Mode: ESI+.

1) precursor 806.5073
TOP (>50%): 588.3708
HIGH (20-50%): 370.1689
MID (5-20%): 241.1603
Best ion formula, uncertain: C48H69N3NaO6+. This scan alone may not settle the call. Retention time: 871 s.

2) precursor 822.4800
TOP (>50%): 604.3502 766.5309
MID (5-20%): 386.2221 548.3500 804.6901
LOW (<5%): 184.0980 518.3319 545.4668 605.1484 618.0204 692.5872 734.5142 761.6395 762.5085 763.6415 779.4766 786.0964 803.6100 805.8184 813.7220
Best ion formula, uncertain: C48H69KN3O6+. This ion alone may not settle the call. Retention time: 873 s.

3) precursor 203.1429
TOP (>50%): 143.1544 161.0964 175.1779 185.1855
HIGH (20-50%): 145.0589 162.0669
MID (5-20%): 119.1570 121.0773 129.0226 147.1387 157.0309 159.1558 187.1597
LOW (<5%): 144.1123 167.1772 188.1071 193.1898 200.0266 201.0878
Losses from the precursor: C3H6 to 161.0964. Retention time: 877 s.

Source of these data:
MS platform: LTQ Velos ETD
Run type: pooled QC
Method: LC-MS/MS lipidomics, positive mode
Dataset: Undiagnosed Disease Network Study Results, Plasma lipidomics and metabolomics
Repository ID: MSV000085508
